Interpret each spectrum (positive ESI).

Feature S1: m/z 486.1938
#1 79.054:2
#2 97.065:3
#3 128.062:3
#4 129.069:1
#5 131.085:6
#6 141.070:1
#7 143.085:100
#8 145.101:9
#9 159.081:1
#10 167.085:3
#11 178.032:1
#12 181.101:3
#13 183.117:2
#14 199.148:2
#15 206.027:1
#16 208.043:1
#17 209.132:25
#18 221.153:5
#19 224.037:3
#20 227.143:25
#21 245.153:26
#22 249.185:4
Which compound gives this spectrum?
Best ion formula, uncertain: C26H32NO6S+. Another ion of the same compound would help confirm this. tR 300 s.
Assigned peaks: 245.153 C16H21O2+ | 227.143 C16H19O+ | 221.153 C14H21O2+ | 209.132 C16H17+ | 145.101 C11H13+ | 143.085 C11H11+ | 131.085 C10H11+

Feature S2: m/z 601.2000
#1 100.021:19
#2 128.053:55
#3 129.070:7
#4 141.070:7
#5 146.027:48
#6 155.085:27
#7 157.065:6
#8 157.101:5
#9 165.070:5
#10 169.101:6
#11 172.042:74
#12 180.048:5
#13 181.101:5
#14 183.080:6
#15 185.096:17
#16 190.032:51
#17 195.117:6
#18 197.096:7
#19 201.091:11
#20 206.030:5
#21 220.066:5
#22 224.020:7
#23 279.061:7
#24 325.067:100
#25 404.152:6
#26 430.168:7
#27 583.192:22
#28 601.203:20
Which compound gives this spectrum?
Best ion formula, uncertain: C30H37N2O7S2+. tR 302 s.
Assigned peaks: 601.203 C30H37N2O7S2+ precursor | 583.192 C30H35N2O6S2+ | 430.168 C23H28NO5S+ | 201.091 C13H13O2+ | 190.032 C10H8NOS+ | 185.096 C13H13O+ | 180.048 C9H10NOS+ | 172.042 C7H10NO2S+ | 169.101 C13H13+ | 157.101 C12H13+ | 157.065 C11H9O+ | 155.085 C12H11+ | 146.027 C5H8NO2S+ | 141.070 C11H9+ | 129.070 C10H9+ | 128.053 C6H10NS+ | 100.021 C4H6NS+

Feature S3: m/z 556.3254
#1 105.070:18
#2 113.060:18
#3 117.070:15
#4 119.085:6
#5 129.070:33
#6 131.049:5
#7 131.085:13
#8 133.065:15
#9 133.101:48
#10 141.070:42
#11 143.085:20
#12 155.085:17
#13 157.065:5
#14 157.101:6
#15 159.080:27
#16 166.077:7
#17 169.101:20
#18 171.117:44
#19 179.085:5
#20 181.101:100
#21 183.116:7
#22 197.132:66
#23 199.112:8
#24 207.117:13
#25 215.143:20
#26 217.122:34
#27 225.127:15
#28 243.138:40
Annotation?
C32H46NO7+; most likely C32H42O7 as [M+NH4]+. No structure assigned. tR 302 s.
Assigned peaks: 243.138 C16H19O2+ | 225.127 C16H17O+ | 217.122 C14H17O2+ | 215.143 C15H19O+ | 207.117 C16H15+ | 199.112 C14H15O+ | 197.132 C15H17+ | 183.116 C14H15+ | 181.101 C14H13+ | 179.085 C14H11+ | 171.117 C13H15+ | 169.101 C13H13+ | 159.080 C11H11O+ | 157.101 C12H13+ | 157.065 C11H9O+ | 155.085 C12H11+ | 143.085 C11H11+ | 141.070 C11H9+ | 133.101 C10H13+ | 133.065 C9H9O+ | 131.085 C10H11+ | 131.049 C9H7O+ | 129.070 C10H9+ | 119.085 C9H11+ | 117.070 C9H9+ | 113.060 C6H9O2+ | 105.070 C8H9+

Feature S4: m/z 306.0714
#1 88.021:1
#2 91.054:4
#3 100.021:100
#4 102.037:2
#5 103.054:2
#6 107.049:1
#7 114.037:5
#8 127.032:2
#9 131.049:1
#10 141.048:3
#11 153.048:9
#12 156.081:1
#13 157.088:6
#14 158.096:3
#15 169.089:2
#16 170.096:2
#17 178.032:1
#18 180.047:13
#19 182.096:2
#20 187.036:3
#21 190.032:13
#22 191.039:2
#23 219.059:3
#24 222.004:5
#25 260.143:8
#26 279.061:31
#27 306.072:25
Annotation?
C14H16N3OS2+; most likely C14H15N3OS2 as [M+H]+. No structure assigned. tR 302 s.
Assigned peaks: 306.072 C14H16N3OS2+ precursor | 279.061 C13H15N2OS2+ | 222.004 C10H8NOS2+ | 190.032 C10H8NOS+ | 180.047 C9H10NOS+ | 153.048 C7H9N2S+ | 114.037 C5H8NS+ | 100.021 C4H6NS+
Candidates for C14H15N3OS2 [M+H]+, with the chance of each: 0.16 CN1C(C#N)CSC1C1CSC(c2ccccc2O)=N1 (in silico) | 0.84 other

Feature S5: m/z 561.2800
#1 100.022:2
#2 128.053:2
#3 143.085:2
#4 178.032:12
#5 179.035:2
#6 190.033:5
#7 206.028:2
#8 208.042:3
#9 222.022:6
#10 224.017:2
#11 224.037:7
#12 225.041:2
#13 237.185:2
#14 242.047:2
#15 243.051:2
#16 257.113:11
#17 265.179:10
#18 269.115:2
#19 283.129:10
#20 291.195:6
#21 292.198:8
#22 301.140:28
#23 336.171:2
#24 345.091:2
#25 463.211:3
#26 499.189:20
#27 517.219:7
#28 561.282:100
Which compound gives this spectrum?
Best ion formula, uncertain: C32H42NaO7+. Another ion of the same compound would help confirm this. tR 302 s.
Assigned peaks: 561.282 C32H42NaO7+ precursor | 517.219 C29H34NaO7+ | 463.211 C28H31O6+ | 301.140 C16H22NaO4+ | 291.195 C18H27O3+ | 283.129 C16H20NaO3+ | 269.115 C15H18NaO3+ | 265.179 C16H25O3+ | 257.113 C14H18NaO3+ | 243.051 C10H11O7+ | 237.185 C15H25O2+ | 143.085 C11H11+

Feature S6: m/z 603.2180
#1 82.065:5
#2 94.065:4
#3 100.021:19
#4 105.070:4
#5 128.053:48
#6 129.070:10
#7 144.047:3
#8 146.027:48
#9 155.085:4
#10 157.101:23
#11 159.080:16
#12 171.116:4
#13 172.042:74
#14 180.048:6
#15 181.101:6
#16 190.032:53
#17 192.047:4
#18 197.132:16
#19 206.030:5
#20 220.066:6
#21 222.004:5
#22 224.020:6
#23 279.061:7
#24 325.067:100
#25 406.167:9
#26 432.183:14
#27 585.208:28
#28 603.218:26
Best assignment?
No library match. No formula scored well. Mass differences fit H2O to 585.208. Fragments with one fitting formula: 157.101 C12H13+, 129.070 C10H9+. tR 303 s.

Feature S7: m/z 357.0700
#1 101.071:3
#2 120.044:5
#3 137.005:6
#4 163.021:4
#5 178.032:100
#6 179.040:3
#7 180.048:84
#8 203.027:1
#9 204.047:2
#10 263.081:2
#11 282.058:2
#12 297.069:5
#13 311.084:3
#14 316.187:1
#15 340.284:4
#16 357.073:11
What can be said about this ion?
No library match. Tentative formulas, best first: C18H14FN2O3S+ 0.65. If right, neutral C18H13FN2O3S, [M+H]+. Under C18H14FN2O3S+: assigned ions: 180.048 C9H10NOS+, 178.032 C9H8NOS+, 137.005 C7H5OS+, 120.044 C7H6NO+. tR 304 s.

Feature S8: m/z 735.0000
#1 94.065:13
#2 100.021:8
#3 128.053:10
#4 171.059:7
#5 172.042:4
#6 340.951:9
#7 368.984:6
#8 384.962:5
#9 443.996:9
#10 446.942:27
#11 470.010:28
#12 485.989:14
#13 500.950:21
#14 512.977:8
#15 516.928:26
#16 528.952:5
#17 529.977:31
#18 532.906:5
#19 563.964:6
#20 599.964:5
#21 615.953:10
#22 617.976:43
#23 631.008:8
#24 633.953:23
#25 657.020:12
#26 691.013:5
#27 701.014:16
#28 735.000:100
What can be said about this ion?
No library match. No formula scored well. Mass differences fit H2S to 701.014. Fragments with one fitting formula: 94.065 C6H8N+. tR 305 s.

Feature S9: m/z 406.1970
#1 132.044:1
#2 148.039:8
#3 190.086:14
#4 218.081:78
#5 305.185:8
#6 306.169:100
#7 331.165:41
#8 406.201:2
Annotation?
Best ion formula, uncertain: C20H28N3O6+. Likely class: Carboxylic acids and derivatives. tR 305 s.
Assigned peaks: 406.201 C20H28N3O6+ precursor | 331.165 C18H23N2O4+ | 306.169 C17H24NO4+ | 305.185 C17H25N2O3+ | 218.081 C12H12NO3+ | 190.086 C11H12NO2+ | 148.039 C8H6NO2+

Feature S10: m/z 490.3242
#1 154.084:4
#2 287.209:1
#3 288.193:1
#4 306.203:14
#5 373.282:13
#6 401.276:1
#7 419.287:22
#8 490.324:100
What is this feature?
C25H45N3NaO5+; most likely C25H45N3O5 as [M+Na]+. No structure assigned. tR 306 s.
Assigned peaks: 490.324 C25H45N3NaO5+ precursor | 419.287 C22H40N2NaO4+ | 373.282 C21H38N2NaO2+ | 288.193 C16H27NNaO2+ | 154.084 C6H13NNaO2+

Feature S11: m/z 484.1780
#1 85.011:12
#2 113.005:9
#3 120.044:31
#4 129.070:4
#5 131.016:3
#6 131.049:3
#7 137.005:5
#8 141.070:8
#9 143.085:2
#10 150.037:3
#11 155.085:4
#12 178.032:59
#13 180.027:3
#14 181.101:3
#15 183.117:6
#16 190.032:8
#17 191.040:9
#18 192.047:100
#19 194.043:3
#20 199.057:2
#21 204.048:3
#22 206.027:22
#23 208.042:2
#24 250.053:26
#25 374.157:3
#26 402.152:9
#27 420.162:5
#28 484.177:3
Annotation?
Best ion formula, uncertain: C26H30NO6S+. tR 307 s.
Assigned peaks: 484.177 C26H30NO6S+ precursor | 420.162 C25H26NO3S+ | 402.152 C25H24NO2S+ | 250.053 C12H12NO3S+ | 206.027 C10H8NO2S+ | 192.047 C10H10NOS+ | 190.032 C10H8NOS+ | 183.117 C14H15+ | 178.032 C9H8NOS+ | 155.085 C12H11+ | 141.070 C11H9+ | 137.005 C7H5OS+ | 120.044 C7H6NO+ | 113.005 C5H5OS+ | 85.011 C4H5S+

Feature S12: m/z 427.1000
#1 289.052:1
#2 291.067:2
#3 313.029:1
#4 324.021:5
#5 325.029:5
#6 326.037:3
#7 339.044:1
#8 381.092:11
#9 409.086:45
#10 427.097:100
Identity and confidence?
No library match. Tentative formulas, best first: C17H19N2O11+ 0.51. If right, neutral C17H18N2O11, [M+H]+. Under C17H19N2O11+: peaks explained: 409.086 C17H17N2O10+, 381.092 C16H17N2O9+, 325.029 C12H9N2O9+. tR 309 s.

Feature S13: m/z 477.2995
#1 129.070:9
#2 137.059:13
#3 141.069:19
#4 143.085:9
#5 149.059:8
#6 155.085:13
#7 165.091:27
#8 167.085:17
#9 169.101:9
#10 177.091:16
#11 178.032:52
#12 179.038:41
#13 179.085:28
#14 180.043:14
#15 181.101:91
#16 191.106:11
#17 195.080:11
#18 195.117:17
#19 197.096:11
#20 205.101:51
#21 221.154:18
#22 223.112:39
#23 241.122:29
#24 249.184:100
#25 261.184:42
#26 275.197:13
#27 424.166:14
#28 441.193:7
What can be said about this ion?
Best ion formula, uncertain: C31H41O4+. A better scan would help confirm this. tR 309 s.
Assigned peaks: 261.184 C17H25O2+ | 249.184 C16H25O2+ | 241.122 C16H17O2+ | 223.112 C16H15O+ | 221.154 C14H21O2+ | 205.101 C16H13+ | 197.096 C14H13O+ | 195.117 C15H15+ | 195.080 C14H11O+ | 191.106 C12H15O2+ | 181.101 C14H13+ | 179.085 C14H11+ | 177.091 C11H13O2+ | 169.101 C13H13+ | 167.085 C13H11+ | 165.091 C10H13O2+ | 155.085 C12H11+ | 149.059 C9H9O2+ | 143.085 C11H11+ | 141.069 C11H9+ | 137.059 C8H9O2+ | 129.070 C10H9+

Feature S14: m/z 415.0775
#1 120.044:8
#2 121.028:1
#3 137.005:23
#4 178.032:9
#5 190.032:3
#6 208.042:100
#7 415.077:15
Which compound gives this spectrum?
Best ion formula, uncertain: C20H19N2O4S2+. tR 310 s.
Assigned peaks: 415.077 C20H19N2O4S2+ precursor | 208.042 C10H10NO2S+ | 178.032 C9H8NOS+ | 137.005 C7H5OS+ | 120.044 C7H6NO+

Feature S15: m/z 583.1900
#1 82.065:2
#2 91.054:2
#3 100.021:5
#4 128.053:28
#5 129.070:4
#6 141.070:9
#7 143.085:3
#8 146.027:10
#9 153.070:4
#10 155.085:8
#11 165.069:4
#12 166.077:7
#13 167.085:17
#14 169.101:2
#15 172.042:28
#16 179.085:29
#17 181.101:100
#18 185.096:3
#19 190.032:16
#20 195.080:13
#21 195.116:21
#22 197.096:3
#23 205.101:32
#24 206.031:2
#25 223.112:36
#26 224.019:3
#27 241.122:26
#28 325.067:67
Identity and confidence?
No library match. Tentative formulas, best first: C33H31N2O6S+ 0.24. Fragments with one fitting formula: 155.085 C12H11+, 141.070 C11H9+. tR 311 s.

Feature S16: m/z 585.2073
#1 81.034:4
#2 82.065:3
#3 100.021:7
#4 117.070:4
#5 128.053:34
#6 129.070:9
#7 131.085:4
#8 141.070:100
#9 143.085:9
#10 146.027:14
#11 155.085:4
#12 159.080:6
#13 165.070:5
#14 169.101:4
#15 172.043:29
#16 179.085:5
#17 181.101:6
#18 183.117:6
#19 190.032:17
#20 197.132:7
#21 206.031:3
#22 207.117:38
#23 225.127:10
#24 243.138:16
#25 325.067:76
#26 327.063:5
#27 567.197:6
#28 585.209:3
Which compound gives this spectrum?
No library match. No formula scored well. Fragments with one fitting formula: 143.085 C11H11+, 141.070 C11H9+, 129.070 C10H9+. tR 313 s.

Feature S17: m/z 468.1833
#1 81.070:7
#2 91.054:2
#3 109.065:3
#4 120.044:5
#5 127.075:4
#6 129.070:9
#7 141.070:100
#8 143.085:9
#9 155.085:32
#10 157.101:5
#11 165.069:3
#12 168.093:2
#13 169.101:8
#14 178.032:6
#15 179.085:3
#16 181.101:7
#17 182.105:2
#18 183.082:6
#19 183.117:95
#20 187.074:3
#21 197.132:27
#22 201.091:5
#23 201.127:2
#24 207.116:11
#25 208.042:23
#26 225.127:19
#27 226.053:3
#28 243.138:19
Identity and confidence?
Best ion formula, uncertain: C26H30NO5S+. tR 316 s.
Assigned peaks: 243.138 C16H19O2+ | 225.127 C16H17O+ | 208.042 C10H10NO2S+ | 207.116 C16H15+ | 201.091 C13H13O2+ | 197.132 C15H17+ | 183.117 C14H15+ | 181.101 C14H13+ | 178.032 C9H8NOS+ | 169.101 C13H13+ | 157.101 C12H13+ | 155.085 C12H11+ | 143.085 C11H11+ | 141.070 C11H9+ | 129.070 C10H9+ | 120.044 C7H6NO+ | 81.070 C6H9+

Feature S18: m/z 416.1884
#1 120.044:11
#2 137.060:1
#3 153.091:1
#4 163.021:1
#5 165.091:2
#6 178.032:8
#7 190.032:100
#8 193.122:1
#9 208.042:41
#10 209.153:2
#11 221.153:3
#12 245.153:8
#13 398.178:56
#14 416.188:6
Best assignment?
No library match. Tentative formulas, best first: C17H31NNaO9+ 0.57; C23H30NO4S+ 0.41. If right, neutral C17H31NO9, [M+Na]+. Under C17H31NNaO9+: fragments: 398.178 C17H29NNaO8+, 245.153 C16H21O2+, 208.042 C4H11NNaO7+, 190.032 C4H9NNaO6+, 178.032 C3H9NNaO6+, 120.044 C7H6NO+. Mass differences fit H2O to 398.178. tR 317 s.

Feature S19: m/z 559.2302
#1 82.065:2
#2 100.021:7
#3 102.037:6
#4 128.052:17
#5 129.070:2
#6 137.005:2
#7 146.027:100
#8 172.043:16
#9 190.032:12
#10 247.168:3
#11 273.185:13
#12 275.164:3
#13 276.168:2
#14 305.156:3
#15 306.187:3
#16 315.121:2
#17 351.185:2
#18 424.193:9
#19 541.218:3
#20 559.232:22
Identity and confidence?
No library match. Tentative formulas, best first: C29H39N2O5S2+ 0.15. tR 318 s.

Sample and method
Species: Pseudomonas
Acquired on: Q Exactive
Study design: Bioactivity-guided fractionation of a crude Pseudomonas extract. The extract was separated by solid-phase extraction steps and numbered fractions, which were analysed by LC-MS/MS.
Study: Fractions Pseudomonas
Keywords: Bioactivity guided fractionation
Repository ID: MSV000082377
